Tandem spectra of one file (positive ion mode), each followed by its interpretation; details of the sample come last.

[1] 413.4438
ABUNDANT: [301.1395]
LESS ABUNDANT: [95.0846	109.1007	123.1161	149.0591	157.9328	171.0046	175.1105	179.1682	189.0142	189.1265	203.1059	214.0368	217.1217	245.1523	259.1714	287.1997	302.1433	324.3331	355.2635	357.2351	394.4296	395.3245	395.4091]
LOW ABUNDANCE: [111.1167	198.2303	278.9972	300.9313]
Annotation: Fragments with one fitting formula: 123.1161 C9H15+, 109.1007 C8H13+, 95.0846 C7H11+. Formula: undetermined. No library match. Retention time: 2345 s.

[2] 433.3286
ABUNDANT: [149.0227 [C8H5O3+]	377.1855]
LESS ABUNDANT: [109.1003 [C8H13+]	123.1163 [C9H15+]	167.0332 [C8H7O4+]	321.1239]
LOW ABUNDANCE: [95.0847	97.1007	98.9831	111.1166 [C8H15+]	121.0999	123.0797	125.1315	135.1169	137.0953	137.1316	139.0746	149.0588 [C9H9O2+]	149.1317	151.1481	153.0918	165.1627	177.1624	191.1777	321.2777	375.3656	376.2039	415.3900]
Annotation: Ion C27H45O4+, likely [M+H]+ of C27H44O4; structure open. Retention time: 2340 s.

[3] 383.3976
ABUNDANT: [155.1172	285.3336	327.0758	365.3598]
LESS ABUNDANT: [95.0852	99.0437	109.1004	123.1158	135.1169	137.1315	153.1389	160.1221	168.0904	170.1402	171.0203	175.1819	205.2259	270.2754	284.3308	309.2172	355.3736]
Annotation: Fragments with one fitting formula: 155.1172 C8H15N2O+, 137.1315 C10H17+, 135.1169 C10H15+, 123.1158 C9H15+, 109.1004 C8H13+, 99.0437 C5H7O2+, 95.0852 C7H11+. Formula: undetermined. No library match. Retention time: 2326 s.

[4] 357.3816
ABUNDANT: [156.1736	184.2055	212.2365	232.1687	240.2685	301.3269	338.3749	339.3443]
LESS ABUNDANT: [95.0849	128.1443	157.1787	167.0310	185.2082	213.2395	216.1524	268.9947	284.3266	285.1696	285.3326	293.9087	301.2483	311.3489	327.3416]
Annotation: Fragments with one fitting formula: 156.1736 C10H22N+, 95.0849 C7H11+. Formula: undetermined. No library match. Retention time: 2302 s.

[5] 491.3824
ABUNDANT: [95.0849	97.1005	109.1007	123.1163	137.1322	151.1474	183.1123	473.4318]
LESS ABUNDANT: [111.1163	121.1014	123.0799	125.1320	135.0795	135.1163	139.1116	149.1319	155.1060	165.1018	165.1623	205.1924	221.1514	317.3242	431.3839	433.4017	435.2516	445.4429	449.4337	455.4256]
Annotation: Fragments with one fitting formula: 165.1623 C12H21+, 165.1018 C9H13N2O+, 155.1060 C9H15O2+, 151.1474 C11H19+, 149.1319 C11H17+, 139.1116 C9H15O+, 137.1322 C10H17+, 135.1163 C10H15+, 125.1320 C9H17+, 123.1163 C9H15+, 123.0799 C8H11O+, 111.1163 C8H15+, 109.1007 C8H13+, 97.1005 C7H13+, 95.0849 C7H11+. Formula: undetermined. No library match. Retention time: 2367 s.

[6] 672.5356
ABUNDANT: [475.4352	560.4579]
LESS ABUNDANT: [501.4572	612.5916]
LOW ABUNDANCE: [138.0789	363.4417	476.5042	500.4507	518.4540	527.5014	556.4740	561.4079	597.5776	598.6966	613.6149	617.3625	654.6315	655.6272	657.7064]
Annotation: Tentative composition C38H74NO8+. This scan alone may not settle the call. Some main peaks are unassigned, so the spectrum may be mixed. Retention time: 2343 s.

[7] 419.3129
ABUNDANT: [149.0228 [C8H5O3+]]
LESS ABUNDANT: [109.1008 [C8H13+]	123.1163 [C9H15+]	149.0593 [C9H9O2+]]
LOW ABUNDANCE: [95.0848 [C7H11+]	97.1005	111.1166	123.0799	125.1319	137.1314	151.1475	151.8415	154.1365	163.1486	169.1617	177.9648	181.0851	184.0744	221.2459	335.0857	340.1855	363.2048	401.3318	401.3756	408.3826]
Annotation: Tentatively Diisononyl phthalate, CC(C)CCCCCCOC(=O)c1ccccc1C(=O)OCCCCCCC(C)C or a related isomer (C26H42O4, [M+H]+). Likely class: Benzene and substituted derivatives. Retention time: 2310 s.
Candidates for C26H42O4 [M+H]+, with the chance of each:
- Diisononyl phthalate, CC(C)CCCCCCOC(=O)c1ccccc1C(=O)OCCCCCCC(C)C (0.59)
- Octyl decyl phthalate, CCCCCCCCCCOC(=O)c1ccccc1C(=O)OCCCCCCCC (0.03)
- Dinonyl phthalate, CCCCCCCCCOC(=O)c1ccccc1C(=O)OCCCCCCCCC (0.03)
- none of these (0.35)

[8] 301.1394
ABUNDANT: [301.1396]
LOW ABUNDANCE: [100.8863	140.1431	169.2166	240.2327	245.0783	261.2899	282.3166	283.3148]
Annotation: The ion is C16H22NaO4+. This scan alone may not settle the call. Retention time: 2363 s.

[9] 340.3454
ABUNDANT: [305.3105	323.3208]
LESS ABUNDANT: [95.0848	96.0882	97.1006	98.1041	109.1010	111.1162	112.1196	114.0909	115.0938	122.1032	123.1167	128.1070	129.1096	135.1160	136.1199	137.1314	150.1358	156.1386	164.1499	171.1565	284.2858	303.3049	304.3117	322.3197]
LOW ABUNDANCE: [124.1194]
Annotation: Tentative composition C22H44NO+. What was isolated is the M+2 isotope of that ion. Retention time: 2322 s.

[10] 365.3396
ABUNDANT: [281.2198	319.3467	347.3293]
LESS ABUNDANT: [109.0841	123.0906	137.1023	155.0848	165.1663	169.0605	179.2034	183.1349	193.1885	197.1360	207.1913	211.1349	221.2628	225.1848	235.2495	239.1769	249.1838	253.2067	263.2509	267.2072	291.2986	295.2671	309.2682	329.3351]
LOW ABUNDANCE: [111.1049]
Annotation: Tentative composition C24H45O2+. Some main peaks are unassigned, so the spectrum may be mixed. Retention time: 2272 s.

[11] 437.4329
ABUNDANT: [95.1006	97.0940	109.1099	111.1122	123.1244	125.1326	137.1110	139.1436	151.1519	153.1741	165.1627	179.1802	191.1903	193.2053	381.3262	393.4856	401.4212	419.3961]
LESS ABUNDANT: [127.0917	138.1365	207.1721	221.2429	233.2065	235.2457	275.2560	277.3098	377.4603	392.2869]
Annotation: The ion is C29H57O2+. This scan alone may not settle the call. Some main peaks are unassigned, so the spectrum may be mixed. Retention time: 2307 s.

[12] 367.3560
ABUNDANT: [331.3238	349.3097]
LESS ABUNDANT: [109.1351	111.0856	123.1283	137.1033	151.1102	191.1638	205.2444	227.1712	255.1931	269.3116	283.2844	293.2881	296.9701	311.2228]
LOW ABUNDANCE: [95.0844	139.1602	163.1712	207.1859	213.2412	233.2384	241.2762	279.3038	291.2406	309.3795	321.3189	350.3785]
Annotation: The ion is C24H47O2+. This scan alone may not settle the call. Some main peaks are unassigned, so the spectrum may be mixed. Retention time: 2268 s.

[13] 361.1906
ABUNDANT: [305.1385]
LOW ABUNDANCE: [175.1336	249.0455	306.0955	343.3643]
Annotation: Tentative composition C21H30O3P+. This scan alone may not settle the call. Some main peaks are unassigned, so the spectrum may be mixed. Retention time: 2256 s.

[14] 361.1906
ABUNDANT: [305.1288 [C17H22O3P+ loss of C4H8]	361.1912 [precursor]]
LESS ABUNDANT: [249.0665 [C13H14O3P+ loss of C8H16]]
LOW ABUNDANCE: [135.0803	175.1111]
Annotation: Ion C21H30O3P+, likely [M+H]+ of C21H29O3P; structure open. Likely class: Benzene and substituted derivatives. Retention time: 2256 s.
Candidates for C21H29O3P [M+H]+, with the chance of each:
- CC(C)(C)c1ccc(OP(C)(=O)Oc2ccc(C(C)(C)C)cc2)cc1 (0.20)
- CC(C)(C)c1ccccc1OP(C)(=O)Oc1ccccc1C(C)(C)C (in silico) (0.04)
- none of these (0.76)

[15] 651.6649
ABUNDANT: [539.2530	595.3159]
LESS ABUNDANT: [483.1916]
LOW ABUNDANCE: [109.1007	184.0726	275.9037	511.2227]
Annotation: Tentative composition C42H85N2O2+. What was isolated is the M+2 isotope of that ion. Retention time: 2329 s.

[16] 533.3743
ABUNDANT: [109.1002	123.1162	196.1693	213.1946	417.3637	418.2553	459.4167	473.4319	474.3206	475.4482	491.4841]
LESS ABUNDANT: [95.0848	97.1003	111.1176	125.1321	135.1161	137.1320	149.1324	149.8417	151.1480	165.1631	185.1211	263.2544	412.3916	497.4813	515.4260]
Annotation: Fragments with one fitting formula: 165.1631 C12H21+, 151.1480 C11H19+, 149.1324 C11H17+, 137.1320 C10H17+, 135.1161 C10H15+, 125.1321 C9H17+, 123.1162 C9H15+, 109.1002 C8H13+, 97.1003 C7H13+, 95.0848 C7H11+. Formula: undetermined. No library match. Retention time: 2274 s.

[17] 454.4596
ABUNDANT: [454.4607 [precursor]]
LESS ABUNDANT: [109.1005 [C8H13+]	123.1164 [C9H15+]	267.2678 [C18H35O+ loss of C11H25NO]	422.3961	436.4137]
LOW ABUNDANCE: [95.0851 [C7H11+]	97.1008 [C7H13+]	111.1166 [C8H15+]	134.0736	137.1322 [C10H17+]	140.1428 [C9H18N+]	147.0100	183.1729 [C12H23O+]	211.2040 [C14H27O+]	226.2168	228.0364	239.2361 [C16H31O+]	268.2983 [C18H38N+ loss of C11H22O2]	300.3293	311.2499	315.1558	354.3376	391.3961	408.4200 [C27H54NO+ loss of C2H6O]	419.3832]
Annotation: Tentative composition C29H60NO2+. This scan alone may not settle the call. Retention time: 2337 s.

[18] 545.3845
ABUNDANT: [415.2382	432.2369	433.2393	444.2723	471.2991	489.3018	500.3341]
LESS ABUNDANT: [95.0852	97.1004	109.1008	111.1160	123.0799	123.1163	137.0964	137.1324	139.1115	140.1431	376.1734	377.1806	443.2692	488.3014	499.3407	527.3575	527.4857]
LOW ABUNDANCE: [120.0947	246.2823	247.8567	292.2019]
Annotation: Fragments with one fitting formula: 140.1431 C9H18N+, 139.1115 C9H15O+, 137.1324 C10H17+, 123.1163 C9H15+, 123.0799 C8H11O+, 111.1160 C8H15+, 109.1008 C8H13+, 97.1004 C7H13+, 95.0852 C7H11+. Formula: undetermined. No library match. Retention time: 2311 s.

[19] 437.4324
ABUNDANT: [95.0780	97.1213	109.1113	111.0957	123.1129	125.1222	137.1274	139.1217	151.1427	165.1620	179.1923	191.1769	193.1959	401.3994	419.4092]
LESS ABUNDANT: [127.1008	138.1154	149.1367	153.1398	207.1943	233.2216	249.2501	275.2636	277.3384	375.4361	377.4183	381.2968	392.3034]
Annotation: The ion is C29H57O2+. This scan alone may not settle the call. Some main peaks are unassigned, so the spectrum may be mixed. Retention time: 2372 s.

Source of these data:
Sample origin: Homo sapiens
MS platform: LTQ Orbitrap Velos
Method: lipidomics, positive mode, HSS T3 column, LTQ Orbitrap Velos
Treatment: icMERS-CoV infection
Time: 48 h
Extract: MPLEx chloroform phase (lipids)
Material: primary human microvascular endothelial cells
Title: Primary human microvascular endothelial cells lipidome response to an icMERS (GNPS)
